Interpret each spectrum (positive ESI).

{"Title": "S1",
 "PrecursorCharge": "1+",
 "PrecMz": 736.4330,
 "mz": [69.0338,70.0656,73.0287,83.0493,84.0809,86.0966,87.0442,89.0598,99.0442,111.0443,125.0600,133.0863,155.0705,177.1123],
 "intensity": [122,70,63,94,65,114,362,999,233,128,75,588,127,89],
 "ion": ["C4H5O+","","C3H5O2+","C5H7O+","","","C4H7O2+","C4H9O2+","C5H7O2+","C6H7O2+","C7H9O2+","C6H13O3+","C8H11O3+","C8H17O4+"]}
Interpretation: Likely formula C32H62O17 ([M+NH4]+, ion C32H66NO17+). Observed at 173 s.
Candidates for C32H62O17 [M+NH4]+, with the chance of each: OCCOCCOCCOCCOCCOCCOCCOC1COC2C(OCCOCCOCCOCCOCCOCCO)COC12 (in silico) (12%); none of these (88%)

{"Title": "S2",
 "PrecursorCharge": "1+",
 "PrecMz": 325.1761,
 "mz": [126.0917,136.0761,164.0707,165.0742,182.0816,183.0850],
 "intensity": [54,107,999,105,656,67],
 "ion": ["C7H12NO+","C8H10NO+","C9H10NO2+","","C9H12NO3+",""]}
Interpretation: Best ion formula, uncertain: C16H25N2O5+. Another ion of the same compound would help confirm this. Observed at 174 s.

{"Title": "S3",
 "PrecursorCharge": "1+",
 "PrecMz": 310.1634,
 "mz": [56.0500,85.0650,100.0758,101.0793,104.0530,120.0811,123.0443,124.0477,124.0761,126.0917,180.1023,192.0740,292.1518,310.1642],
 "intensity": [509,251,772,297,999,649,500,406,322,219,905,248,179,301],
 "ion": ["C3H6N+","C5H9O+","C5H10NO+","","","C8H10N+","C7H7O2+","","C7H10NO+","C7H12NO+","C10H14NO2+","","C14H23NNaO4+ (H2O lost)","C14H25NNaO5+ precursor"]}
Interpretation: Best ion formula, uncertain: C14H25NNaO5+. Another ion of the same compound would help confirm this. Observed at 176 s.

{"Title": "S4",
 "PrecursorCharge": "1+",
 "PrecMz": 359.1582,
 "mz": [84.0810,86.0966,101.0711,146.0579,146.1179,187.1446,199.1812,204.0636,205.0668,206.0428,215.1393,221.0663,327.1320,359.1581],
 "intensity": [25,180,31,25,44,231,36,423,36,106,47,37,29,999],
 "ion": ["C5H10N+","C5H12N+","C4H9N2O+","C7H9NNaO+","C7H16NO2+","C9H19N2O2+","","C9H11NNaO3+","","C8H9NNaO4+","C10H19N2O3+","","C16H20N2NaO4+ (CH4O lost)","C17H24N2NaO5+ precursor"]}
Interpretation: Likely formula C17H24N2O5 ([M+Na]+, ion C17H24N2NaO5+). A better scan would help confirm this. Observed at 177 s.

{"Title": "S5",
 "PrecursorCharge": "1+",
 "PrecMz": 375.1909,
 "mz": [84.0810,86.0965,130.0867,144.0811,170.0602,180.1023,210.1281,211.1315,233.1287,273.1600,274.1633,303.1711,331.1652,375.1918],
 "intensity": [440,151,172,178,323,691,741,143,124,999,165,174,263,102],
 "ion": ["C5H10N+","C5H12N+","C6H12NO2+","C10H10N+","C11H8NO+","C10H14NO2+","C15H16N+","","C13H17N2O2+","C16H21N2O2+","","C17H23N2O3+ (C3H4O2 lost)","C18H23N2O4+ (C2H4O lost)","C20H27N2O5+ precursor"]}
Interpretation: Best ion formula, uncertain: C20H27N2O5+. Observed at 178 s.

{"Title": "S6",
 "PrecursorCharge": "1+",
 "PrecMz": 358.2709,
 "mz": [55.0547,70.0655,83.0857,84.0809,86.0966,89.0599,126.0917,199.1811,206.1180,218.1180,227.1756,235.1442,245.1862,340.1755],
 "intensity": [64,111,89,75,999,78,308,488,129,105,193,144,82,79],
 "ion": ["C4H7+","C4H8N+","C6H11+","C5H10N+","C5H12N+","","C7H12NO+","C11H23N2O+","","","C12H23N2O2+","","C12H25N2O3+",""]}
Interpretation: [M+H]+ of C18H35N3O4; a weak lead is Leu-Leu-Ile, CCC(C)C(NC(=O)C(CC(C)C)NC(=O)C(N)CC(C)C)C(=O)O or something close to it. Observed at 179 s.

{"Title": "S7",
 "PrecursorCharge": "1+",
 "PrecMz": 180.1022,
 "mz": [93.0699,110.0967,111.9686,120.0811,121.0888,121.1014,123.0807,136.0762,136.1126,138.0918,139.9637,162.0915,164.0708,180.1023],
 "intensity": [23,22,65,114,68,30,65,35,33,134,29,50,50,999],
 "ion": ["C7H9+ (C3H5NO2 lost)","C7H12N+ (C3H2O2 lost)","","C8H10N+ (C2H4O2 lost)","C8H11N+•","C9H13+ (CHNO2 lost)","C8H11O+ (C2H3NO lost)","C8H10NO+ (C2H4O lost)","C9H14N+ (CO2 lost)","C8H12NO+ (C2H2O lost)","","C10H12NO+ (H2O lost)","C9H10NO2+ (CH4 lost)","C10H14NO2+ precursor"]}
Interpretation: Ion formula C10H14NO2+; adduct and structure open. A better scan would help confirm this. Observed at 180 s.

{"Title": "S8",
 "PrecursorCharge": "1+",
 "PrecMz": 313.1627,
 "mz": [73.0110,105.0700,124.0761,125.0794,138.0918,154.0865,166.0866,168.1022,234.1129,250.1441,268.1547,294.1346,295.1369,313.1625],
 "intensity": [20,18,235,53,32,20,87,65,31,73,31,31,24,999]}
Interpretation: Fragments with one fitting formula: 154.0865 C8H12NO2+, 138.0918 C8H12NO+, 124.0761 C7H10NO+, 105.0700 C8H9+. Observed at 180 s.

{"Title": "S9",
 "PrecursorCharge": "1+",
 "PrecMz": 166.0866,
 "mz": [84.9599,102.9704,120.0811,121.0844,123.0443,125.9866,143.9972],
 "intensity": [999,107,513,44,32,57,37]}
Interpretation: Likely formula C9H11NO2 ([M+H]+, ion C9H12NO2+). Some main peaks are unassigned, so the spectrum may be mixed. Observed at 181 s.

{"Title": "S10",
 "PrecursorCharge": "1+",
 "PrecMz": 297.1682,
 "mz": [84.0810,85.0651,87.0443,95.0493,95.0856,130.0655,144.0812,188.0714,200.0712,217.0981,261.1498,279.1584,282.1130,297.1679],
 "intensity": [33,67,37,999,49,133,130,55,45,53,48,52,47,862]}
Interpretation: Fragments with one fitting formula: 144.0812 C10H10N+, 130.0655 C9H8N+, 95.0493 C6H7O+, 85.0651 C5H9O+. Observed at 182 s.

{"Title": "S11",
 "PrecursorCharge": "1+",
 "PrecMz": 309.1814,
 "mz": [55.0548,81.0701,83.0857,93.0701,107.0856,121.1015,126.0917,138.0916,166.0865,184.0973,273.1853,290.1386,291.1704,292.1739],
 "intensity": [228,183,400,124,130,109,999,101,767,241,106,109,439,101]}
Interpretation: Best ion formula, uncertain: C14H30O5P+. This spectrum alone may not be enough to confirm it. Observed at 182 s.

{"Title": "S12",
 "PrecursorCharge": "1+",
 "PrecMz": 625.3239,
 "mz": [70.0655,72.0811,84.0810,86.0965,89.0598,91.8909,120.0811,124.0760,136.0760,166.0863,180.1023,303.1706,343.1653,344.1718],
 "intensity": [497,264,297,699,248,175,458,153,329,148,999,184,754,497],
 "ion": ["C4H8N+","C4H10N+","C5H10N+","C5H12N+","","","C8H10N+","C7H10NO+","C8H10NO+","C9H12NO2+","C10H14NO2+","C17H23N2O3+","C19H23N2O4+","C16H26NO7+"]}
Interpretation: Best ion formula, uncertain: C33H45N4O8+. This spectrum alone may not be enough to confirm it. Observed at 183 s.

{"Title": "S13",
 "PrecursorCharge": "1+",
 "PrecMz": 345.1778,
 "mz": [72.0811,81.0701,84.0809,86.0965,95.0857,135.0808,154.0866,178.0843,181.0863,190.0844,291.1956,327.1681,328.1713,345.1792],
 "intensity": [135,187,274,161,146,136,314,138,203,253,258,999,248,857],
 "ion": ["C4H10N+","C6H9+","C5H10N+","C5H12N+","C7H11+","C9H11O+","C8H12NO2+","","C10H13O3+","","","C14H23N4O5+ (H2O lost)","","C14H25N4O6+ precursor"]}
Interpretation: Best ion formula, uncertain: C14H25N4O6+. This spectrum alone may not be enough to confirm it. Observed at 183 s.

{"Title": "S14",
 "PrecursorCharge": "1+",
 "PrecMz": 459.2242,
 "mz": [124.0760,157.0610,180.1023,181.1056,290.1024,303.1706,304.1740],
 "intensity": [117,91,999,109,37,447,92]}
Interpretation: Formula candidates: C23H31N4O6+ (score 0.67, explains 100%). The first would be C23H30N4O6 as [M+H]+. Assuming C23H31N4O6+: peaks explained: 303.1706 C17H23N2O3+, 180.1023 C10H14NO2+, 157.0610 C6H9N2O3+, 124.0760 C7H10NO+. Observed at 185 s.

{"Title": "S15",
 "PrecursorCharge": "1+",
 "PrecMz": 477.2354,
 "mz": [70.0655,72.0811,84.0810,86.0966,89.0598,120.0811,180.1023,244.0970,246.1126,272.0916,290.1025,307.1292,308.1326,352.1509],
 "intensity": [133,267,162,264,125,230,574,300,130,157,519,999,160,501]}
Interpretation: Fragments with one fitting formula: 120.0811 C8H10N+, 89.0598 C4H9O2+, 86.0966 C5H12N+, 84.0810 C5H10N+, 72.0811 C4H10N+, 70.0655 C4H8N+. Commonly read as 120.0811 (phenylalanine immonium), 86.0966 (leucine or isoleucine immonium), 84.0810 (lysine or pipecolate immonium), though other structures fit. Formula candidates: C23H33N4O7+ (score 0.09, explains 96%). Observed at 187 s.

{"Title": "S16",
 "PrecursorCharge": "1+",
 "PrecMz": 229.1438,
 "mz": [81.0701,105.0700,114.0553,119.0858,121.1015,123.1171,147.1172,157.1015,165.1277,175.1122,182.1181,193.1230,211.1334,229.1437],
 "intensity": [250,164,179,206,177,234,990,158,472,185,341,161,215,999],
 "ion": ["C6H9+","C8H9+","","C9H11+","C9H13+","C9H15+","C11H15+ (CH6O4 lost)","C12H13+ (H8O4 lost)","C11H17O+ (CH2O2 + H2O lost)","C12H15O+ (3 H2O lost)","","C12H17O2+ (2 H2O lost)","C12H19O3+ (H2O lost)","C12H21O4+ precursor"]}
Interpretation: A weak lead: FA 12:2;O2, C12H20O4, [M+H]+. Observed at 187 s.

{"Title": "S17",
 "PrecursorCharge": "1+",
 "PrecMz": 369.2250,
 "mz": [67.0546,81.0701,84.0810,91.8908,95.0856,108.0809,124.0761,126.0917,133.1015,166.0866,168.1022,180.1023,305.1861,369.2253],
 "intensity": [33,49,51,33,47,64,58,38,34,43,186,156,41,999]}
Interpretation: Fragments with one fitting formula: 133.1015 C10H13+, 126.0917 C7H12NO+, 124.0761 C7H10NO+, 108.0809 C7H10N+, 95.0856 C7H11+, 84.0810 C5H10N+, 81.0701 C6H9+, 67.0546 C5H7+. Commonly read as 84.0810 (lysine or pipecolate immonium), though other structures fit. Observed at 188 s.

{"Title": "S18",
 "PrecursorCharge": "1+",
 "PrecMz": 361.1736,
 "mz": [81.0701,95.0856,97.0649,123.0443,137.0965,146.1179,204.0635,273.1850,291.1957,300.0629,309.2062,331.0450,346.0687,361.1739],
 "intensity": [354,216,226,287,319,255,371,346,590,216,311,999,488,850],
 "ion": ["C6H9+","C7H11+","C6H9O+","C7H7O2+","C9H13O+","C7H16NO2+","C9H11NNaO3+","","","","","","","C17H26N2NaO5+ precursor"]}
Interpretation: Ion formula C17H26N2NaO5+; adduct and structure open. Another ion of the same compound would help confirm this. Observed at 188 s.

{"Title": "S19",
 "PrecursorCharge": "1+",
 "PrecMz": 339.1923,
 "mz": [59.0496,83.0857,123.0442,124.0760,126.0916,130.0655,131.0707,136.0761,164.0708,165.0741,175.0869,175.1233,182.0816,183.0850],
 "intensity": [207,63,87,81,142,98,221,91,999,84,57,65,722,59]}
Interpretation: Fragments with one fitting formula: 136.0761 C8H10NO+, 131.0707 C6H11O3+, 130.0655 C9H8N+, 126.0916 C7H12NO+, 124.0760 C7H10NO+, 123.0442 C7H7O2+, 83.0857 C6H11+, 59.0496 C3H7O+. Formula candidates: C17H27N2O5+ (score 0.27, explains 92%). Observed at 189 s.

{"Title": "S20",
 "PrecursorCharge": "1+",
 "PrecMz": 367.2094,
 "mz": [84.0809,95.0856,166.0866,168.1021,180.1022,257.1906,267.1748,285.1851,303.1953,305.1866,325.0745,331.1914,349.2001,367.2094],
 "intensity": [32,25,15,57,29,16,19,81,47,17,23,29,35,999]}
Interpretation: Losses from the precursor: H2O to 349.2001. Fragments with one fitting formula: 95.0856 C7H11+, 84.0809 C5H10N+. Commonly read as 84.0809 (lysine or pipecolate immonium), though other structures fit. Observed at 191 s.

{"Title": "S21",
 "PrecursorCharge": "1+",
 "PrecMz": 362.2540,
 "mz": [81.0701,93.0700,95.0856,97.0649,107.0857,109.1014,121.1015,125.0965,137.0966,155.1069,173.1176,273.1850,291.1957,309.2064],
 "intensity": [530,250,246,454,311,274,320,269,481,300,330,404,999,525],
 "ion": ["C6H9+","C7H9+","C7H11+","C6H9O+","C8H11+","C8H13+","C9H13+","C8H13O+","C9H13O+","C9H15O2+","C9H17O3+","C18H25O2+ (H11NO4 lost)","C18H27O3+ (H9NO3 lost)","C18H29O4+ (2 H2O + NH3 lost)"]}
Interpretation: [M+NH4]+ of C18H32O6; a weak lead is delta14-9-PhytoF, CCC(O)C=CC(O)C1CC(O)C(CCCCCCCC(=O)O)O1 or something close to it. Observed at 192 s.
Candidates for C18H32O6 [M+NH4]+, with the chance of each: delta14-10-PhytoF, CCC(O)C=CC1OC(C(O)CCCCCCCC(=O)O)CC1O (13%); delta14-9-PhytoF, CCC(O)C=CC(O)C1CC(O)C(CCCCCCCC(=O)O)O1 (9%); delta10-13-PhytoF, CCC1OC(C(O)C=CC(O)CCCCCCCC(=O)O)CC1O (4%); FA 18:2+4O, CCC(O)C1CC(O)C(C=CC(O)CCCCCCCC(=O)O)O1 (4%); none of these (70%)

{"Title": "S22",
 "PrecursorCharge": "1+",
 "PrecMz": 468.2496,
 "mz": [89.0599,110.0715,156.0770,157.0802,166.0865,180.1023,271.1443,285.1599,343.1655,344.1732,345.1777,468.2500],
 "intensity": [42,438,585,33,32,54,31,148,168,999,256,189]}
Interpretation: Formula candidates: C26H34N3O5+ (score 0.62, explains 83%). The first would be C26H33N3O5 as [M+H]+. Assuming C26H34N3O5+: fragments: 343.1655 C19H23N2O4+, 285.1599 C17H21N2O2+, 180.1023 C10H14NO2+, 156.0770 C6H10N3O2+, 110.0715 C5H8N3+. Observed at 193 s.

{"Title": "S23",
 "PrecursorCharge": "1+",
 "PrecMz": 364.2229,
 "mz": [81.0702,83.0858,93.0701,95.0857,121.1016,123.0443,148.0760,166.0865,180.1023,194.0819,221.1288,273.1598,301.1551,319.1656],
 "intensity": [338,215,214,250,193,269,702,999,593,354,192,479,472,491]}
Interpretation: Losses from the precursor: C2H7N to 319.1656, C3H9NO2 to 273.1598. Formula candidates: C19H30N3O4+ (score 0.80, explains 100%). The first would be C19H29N3O4 as [M+H]+. Assuming C19H30N3O4+: assigned ions: 319.1656 C17H23N2O4+, 301.1551 C17H21N2O3+, 273.1598 C16H21N2O2+, 221.1288 C12H17N2O2+, 194.0819 C10H12NO3+, 180.1023 C10H14NO2+, 166.0865 C9H12NO2+, 148.0760 C9H10NO+, 123.0443 C7H7O2+, 121.1016 C9H13+, 95.0857 C7H11+, 93.0701 C7H9+, 83.0858 C6H11+, 81.0702 C6H9+. Observed at 194 s.

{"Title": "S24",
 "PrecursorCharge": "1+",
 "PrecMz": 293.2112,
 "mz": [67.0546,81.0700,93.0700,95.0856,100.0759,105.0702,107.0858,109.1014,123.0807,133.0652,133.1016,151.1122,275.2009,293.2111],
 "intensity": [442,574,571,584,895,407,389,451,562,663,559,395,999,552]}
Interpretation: Losses from the precursor: H2O to 275.2009. Fragments with one fitting formula: 151.1122 C10H15O+, 133.1016 C10H13+, 123.0807 C8H11O+, 109.1014 C8H13+, 107.0858 C8H11+, 105.0702 C8H9+, 100.0759 C5H10NO+, 95.0856 C7H11+, 93.0700 C7H9+, 81.0700 C6H9+, 67.0546 C5H7+. Observed at 194 s.

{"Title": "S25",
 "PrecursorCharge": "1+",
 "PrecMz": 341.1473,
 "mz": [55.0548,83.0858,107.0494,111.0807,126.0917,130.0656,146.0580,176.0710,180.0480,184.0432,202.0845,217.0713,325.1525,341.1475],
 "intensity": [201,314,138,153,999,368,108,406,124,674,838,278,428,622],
 "ion": ["C4H7+","C6H11+","C7H7O+","C7H11O+","C7H12NO+","C9H8N+","C7H9NNaO+","C10H10NO2+","","","C10H13NNaO2+","C10H12NNaO3+•","","C17H22N2NaO4+ precursor"]}
Interpretation: Best ion formula, uncertain: C17H22N2NaO4+. A better scan would help confirm this. Observed at 194 s.

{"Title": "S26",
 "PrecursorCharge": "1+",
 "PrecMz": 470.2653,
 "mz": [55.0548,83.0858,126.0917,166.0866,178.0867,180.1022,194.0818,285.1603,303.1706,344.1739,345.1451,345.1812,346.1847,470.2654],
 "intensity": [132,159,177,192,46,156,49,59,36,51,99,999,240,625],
 "ion": ["C4H7+","C6H11+","C7H12NO+","C9H12NO2+","C10H12NO2+","C10H14NO2+","C10H12NO3+","C17H21N2O2+","","","C18H21N2O5+","C19H25N2O4+","","C26H36N3O5+ precursor"]}
Interpretation: Best ion formula, uncertain: C26H36N3O5+. Possibly formed in the source. Observed at 196 s.

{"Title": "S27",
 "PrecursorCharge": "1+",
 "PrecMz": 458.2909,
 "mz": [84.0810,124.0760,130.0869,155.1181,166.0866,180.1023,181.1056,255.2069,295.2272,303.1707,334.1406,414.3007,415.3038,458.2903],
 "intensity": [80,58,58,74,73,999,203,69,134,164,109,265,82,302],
 "ion": ["C5H10N+","C7H10NO+","C6H12NO2+","","C9H12NO2+","C10H14NO2+","","","C18H31O3+","","","C26H40NO3+ (CO2 lost)","","C27H40NO5+ precursor"]}
Interpretation: Best ion formula, uncertain: C27H40NO5+. A better scan would help confirm this. Observed at 196 s.

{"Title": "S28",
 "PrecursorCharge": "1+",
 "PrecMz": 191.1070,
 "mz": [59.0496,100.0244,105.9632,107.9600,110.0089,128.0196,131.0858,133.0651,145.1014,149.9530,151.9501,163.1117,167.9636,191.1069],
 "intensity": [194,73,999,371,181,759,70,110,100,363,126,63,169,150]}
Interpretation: Ion formula C12H15O2+; adduct and structure open. Possibly formed in the source. Some main peaks are unassigned, so the spectrum may be mixed. Observed at 197 s.

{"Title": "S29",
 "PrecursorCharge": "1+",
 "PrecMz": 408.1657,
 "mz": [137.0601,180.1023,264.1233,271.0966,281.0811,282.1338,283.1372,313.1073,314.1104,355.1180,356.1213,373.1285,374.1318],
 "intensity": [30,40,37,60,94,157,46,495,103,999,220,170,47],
 "ion": ["","","","C16H15O4+","C17H13O4+","C14H20NO5+","","C18H17O5+ (C2H9NO3 lost)","","C20H19O6+ (2 H2O + NH3 lost)","","C20H21O7+ (H2O + NH3 lost)",""]}
Interpretation: [M+NH4]+ of C20H22O8; best candidate, uncertain: COc1cc(CCC(=O)O)cc(-c2cc(CCC(=O)O)cc(OC)c2O)c1O. Likely class: Phenylpropanoic acids. Observed at 198 s.
Candidates for C20H22O8 [M+NH4]+, with the chance of each: COc1cc(CCC(=O)O)cc(-c2cc(CCC(=O)O)cc(OC)c2O)c1O (63%); none of these (37%)

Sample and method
Species: Homo sapiens
MS platform: Q Exactive
Study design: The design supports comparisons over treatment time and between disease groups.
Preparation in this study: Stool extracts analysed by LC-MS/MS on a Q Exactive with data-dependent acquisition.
Run details: material: feces; time: week 2; clinical group: ulcerative colitis
Dataset: Untargeted Metabolomics Samples UCSD
